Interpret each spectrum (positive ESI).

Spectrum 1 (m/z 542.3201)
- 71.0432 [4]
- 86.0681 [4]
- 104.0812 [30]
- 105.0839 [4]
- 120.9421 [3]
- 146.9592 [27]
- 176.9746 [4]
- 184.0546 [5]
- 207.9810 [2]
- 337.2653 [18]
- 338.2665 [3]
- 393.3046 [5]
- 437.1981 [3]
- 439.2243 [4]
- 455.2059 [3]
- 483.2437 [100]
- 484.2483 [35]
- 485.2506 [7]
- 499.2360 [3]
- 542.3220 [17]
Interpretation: Neutral losses: C3H9N to 483.2437. Fragments with one fitting formula: 104.0812 C3H10N3O+. Elutes at 4.9 min.

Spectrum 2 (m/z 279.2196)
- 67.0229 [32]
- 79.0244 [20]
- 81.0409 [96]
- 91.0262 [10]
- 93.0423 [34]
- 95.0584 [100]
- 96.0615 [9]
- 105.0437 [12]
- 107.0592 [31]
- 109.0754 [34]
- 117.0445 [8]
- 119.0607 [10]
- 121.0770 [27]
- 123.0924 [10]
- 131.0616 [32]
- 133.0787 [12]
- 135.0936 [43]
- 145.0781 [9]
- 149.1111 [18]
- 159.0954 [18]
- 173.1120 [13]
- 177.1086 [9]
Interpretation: Fragments with one fitting formula: 123.0924 C7H11N2+, 119.0607 C7H7N2+. Elutes at 5.0 min.

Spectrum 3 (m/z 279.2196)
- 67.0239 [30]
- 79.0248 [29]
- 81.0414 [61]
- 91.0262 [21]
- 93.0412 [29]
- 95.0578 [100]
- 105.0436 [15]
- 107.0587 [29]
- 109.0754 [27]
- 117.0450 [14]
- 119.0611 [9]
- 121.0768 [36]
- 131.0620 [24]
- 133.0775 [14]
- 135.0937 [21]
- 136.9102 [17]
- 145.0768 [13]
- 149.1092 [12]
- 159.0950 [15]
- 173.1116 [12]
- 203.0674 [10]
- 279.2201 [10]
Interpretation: Unknown. Elutes at 5.0 min.

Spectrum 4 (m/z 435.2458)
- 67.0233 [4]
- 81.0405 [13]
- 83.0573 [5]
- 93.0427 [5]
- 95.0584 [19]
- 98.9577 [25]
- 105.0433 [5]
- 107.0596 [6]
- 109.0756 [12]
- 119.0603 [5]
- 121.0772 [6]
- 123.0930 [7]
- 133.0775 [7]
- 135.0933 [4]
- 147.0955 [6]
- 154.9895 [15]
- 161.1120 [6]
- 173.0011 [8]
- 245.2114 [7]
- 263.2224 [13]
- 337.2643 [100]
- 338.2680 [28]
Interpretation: Fragments with one fitting formula: 119.0603 C7H7N2+, 109.0756 C6H9N2+, 107.0596 C6H7N2+. Elutes at 5.0 min.

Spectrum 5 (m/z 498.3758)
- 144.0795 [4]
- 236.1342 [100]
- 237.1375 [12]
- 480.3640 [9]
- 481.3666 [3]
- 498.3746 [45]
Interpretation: No annotation. Elutes at 5.1 min.

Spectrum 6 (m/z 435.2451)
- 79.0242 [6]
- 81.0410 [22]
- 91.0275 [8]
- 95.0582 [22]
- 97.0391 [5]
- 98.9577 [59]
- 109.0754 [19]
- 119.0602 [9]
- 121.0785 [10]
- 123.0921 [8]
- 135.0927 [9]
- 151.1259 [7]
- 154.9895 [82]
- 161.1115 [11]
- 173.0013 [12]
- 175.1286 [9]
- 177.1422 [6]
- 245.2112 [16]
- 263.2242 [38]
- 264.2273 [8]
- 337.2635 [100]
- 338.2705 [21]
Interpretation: Fragments with one fitting formula: 123.0921 C7H11N2+, 119.0602 C7H7N2+, 109.0754 C6H9N2+, 97.0391 C4H5N2O+. Elutes at 5.1 min.

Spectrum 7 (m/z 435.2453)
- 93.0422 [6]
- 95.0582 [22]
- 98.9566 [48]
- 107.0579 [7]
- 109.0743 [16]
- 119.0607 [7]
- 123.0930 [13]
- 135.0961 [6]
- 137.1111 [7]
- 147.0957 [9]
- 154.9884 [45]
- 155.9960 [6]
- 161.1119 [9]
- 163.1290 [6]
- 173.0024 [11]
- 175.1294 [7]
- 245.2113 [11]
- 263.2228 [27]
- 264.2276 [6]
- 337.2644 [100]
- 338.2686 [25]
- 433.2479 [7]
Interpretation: Fragments with one fitting formula: 119.0607 C7H7N2+. Elutes at 5.1 min.

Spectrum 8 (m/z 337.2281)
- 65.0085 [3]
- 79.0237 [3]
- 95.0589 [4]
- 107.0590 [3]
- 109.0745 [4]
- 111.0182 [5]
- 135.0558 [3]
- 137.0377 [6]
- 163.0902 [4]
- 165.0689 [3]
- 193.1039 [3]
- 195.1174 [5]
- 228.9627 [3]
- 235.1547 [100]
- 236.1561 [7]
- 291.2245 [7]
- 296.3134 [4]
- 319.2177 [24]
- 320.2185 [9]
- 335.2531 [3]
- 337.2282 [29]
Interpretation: Ion formula probably C22H29N2O+. This ion alone may not settle the call. Some main peaks are unassigned, so the spectrum may be mixed. Elutes at 5.4 min.

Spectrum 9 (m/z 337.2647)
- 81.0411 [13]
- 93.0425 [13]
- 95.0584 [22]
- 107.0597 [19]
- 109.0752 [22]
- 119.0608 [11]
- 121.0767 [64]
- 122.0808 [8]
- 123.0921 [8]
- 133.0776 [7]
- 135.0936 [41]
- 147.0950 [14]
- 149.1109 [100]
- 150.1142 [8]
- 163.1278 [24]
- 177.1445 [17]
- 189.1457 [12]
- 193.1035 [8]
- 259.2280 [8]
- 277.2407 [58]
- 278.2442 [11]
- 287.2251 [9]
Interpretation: Ion formula probably C21H38OP+. Possibly formed in the source. Some main peaks are unassigned, so the spectrum may be mixed. Elutes at 5.5 min.

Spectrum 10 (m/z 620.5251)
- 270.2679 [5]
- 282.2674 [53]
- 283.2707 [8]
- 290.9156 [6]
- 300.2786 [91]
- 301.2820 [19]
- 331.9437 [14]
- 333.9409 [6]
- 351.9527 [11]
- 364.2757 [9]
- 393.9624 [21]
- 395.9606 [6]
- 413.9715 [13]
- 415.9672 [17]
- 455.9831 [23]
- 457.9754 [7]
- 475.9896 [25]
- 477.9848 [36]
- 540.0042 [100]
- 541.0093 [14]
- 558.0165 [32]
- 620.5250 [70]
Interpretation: Reads as inorganic or metal-containing ion. Elutes at 6.1 min.

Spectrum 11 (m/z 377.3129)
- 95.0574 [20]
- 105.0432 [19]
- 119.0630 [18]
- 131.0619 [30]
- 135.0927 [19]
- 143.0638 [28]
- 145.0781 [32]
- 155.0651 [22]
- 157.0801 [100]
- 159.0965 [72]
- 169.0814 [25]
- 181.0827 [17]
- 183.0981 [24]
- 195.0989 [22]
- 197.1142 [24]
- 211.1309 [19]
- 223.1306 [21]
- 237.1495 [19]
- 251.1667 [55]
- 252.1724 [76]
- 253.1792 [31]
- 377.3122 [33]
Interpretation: No confident match or formula. Elutes at 6.2 min.

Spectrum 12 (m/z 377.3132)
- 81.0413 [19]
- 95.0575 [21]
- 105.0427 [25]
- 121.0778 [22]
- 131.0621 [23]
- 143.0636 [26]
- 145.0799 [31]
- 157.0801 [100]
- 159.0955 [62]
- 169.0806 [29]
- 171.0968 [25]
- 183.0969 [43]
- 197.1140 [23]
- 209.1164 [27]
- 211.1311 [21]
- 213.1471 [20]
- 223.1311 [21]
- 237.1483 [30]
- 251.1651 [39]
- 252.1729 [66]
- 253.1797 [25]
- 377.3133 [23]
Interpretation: Not annotated. Elutes at 6.2 min.

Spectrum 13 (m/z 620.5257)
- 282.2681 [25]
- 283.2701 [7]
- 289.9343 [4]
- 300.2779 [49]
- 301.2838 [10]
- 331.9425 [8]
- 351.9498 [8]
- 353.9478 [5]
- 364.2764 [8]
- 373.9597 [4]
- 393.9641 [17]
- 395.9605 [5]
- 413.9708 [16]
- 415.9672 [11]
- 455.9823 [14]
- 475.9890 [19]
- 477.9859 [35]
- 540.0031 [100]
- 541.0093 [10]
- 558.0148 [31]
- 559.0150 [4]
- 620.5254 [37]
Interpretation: Reads as inorganic or metal-containing ion. Elutes at 6.2 min.

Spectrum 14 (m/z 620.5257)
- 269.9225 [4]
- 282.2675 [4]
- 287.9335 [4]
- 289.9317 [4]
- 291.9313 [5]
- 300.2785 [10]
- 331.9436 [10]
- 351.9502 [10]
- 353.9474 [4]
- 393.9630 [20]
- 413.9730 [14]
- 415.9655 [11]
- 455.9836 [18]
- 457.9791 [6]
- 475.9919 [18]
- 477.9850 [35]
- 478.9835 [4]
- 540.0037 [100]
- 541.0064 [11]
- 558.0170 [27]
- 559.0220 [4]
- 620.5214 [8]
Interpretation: Reads as inorganic or metal-containing ion. Elutes at 6.2 min.

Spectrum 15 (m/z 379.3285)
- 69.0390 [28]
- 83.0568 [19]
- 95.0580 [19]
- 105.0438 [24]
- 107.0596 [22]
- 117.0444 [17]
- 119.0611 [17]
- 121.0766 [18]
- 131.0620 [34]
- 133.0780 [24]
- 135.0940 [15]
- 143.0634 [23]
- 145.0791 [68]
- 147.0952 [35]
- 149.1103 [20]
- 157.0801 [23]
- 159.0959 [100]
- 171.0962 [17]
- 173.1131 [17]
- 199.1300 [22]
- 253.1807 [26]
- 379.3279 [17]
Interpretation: Fragments with one fitting formula: 117.0444 C7H5N2+, 107.0596 C6H7N2+, 105.0438 C6H5N2+. Elutes at 6.3 min.

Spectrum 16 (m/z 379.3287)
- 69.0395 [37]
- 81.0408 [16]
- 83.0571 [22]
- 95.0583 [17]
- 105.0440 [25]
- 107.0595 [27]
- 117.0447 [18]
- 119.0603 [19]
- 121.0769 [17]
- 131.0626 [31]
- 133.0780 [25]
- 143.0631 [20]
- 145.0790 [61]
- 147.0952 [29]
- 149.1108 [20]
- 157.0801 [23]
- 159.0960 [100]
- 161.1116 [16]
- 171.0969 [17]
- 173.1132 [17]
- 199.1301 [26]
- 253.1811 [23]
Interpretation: Fragments with one fitting formula: 119.0603 C7H7N2+, 117.0447 C7H5N2+, 107.0595 C6H7N2+, 105.0440 C6H5N2+. Elutes at 6.4 min.

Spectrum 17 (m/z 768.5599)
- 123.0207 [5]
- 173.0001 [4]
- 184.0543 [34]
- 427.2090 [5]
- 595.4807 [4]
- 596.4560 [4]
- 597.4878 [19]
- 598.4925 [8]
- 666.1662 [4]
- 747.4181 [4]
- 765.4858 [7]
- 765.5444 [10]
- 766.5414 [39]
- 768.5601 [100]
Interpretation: Ion formula probably C43H78NO10+. A better scan would help confirm this. Elutes at 6.5 min.

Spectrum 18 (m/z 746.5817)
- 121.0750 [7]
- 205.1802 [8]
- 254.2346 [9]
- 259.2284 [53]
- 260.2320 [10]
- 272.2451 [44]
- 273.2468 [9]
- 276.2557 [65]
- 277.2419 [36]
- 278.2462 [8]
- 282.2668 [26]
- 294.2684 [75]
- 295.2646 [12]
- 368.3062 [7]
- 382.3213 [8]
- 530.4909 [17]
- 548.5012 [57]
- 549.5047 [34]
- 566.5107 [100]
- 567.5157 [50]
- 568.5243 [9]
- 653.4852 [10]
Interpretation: Ion formula probably C41H80NO10+. Elutes at 6.5 min.

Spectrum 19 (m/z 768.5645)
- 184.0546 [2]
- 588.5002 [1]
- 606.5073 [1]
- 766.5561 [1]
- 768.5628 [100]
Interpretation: Ion formula probably C43H78NO10+. Elutes at 6.5 min.

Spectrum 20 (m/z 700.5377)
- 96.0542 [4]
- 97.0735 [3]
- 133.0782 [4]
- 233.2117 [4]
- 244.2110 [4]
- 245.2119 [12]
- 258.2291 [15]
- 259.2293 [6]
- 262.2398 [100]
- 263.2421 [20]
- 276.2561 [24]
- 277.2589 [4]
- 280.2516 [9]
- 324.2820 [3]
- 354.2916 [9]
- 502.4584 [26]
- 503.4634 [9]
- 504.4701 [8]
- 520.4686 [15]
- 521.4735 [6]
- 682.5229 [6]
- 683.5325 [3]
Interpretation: Ion formula probably C39H74NO9+. Elutes at 6.7 min.

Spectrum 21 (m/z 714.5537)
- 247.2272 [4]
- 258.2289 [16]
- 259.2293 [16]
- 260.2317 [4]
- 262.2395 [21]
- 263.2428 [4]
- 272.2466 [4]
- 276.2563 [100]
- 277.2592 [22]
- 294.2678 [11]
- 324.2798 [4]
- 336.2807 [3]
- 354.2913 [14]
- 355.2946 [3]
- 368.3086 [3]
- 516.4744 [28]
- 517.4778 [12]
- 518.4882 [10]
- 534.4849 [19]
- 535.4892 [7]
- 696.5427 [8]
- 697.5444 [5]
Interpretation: Ion formula probably C40H76NO9+. Some main peaks are unassigned, so the spectrum may be mixed. Elutes at 6.9 min.

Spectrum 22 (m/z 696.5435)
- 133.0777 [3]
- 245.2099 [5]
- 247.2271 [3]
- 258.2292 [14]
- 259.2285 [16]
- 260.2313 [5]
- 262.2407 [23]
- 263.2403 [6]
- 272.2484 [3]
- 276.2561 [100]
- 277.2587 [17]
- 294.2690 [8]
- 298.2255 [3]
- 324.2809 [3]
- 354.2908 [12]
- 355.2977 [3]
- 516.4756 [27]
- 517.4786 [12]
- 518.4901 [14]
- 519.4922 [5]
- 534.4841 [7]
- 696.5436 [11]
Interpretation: Ion formula probably C40H74NO8+. This ion alone may not settle the call. Elutes at 6.9 min.

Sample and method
Species named by the depositors: Several mushrooms species
Acquired on: impact HD
Extract: methanol
Material: mushroom fruiting body tissue
Setting: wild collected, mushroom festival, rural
Study: Mount Pisgah Mushrooms 2019 Samples
MassIVE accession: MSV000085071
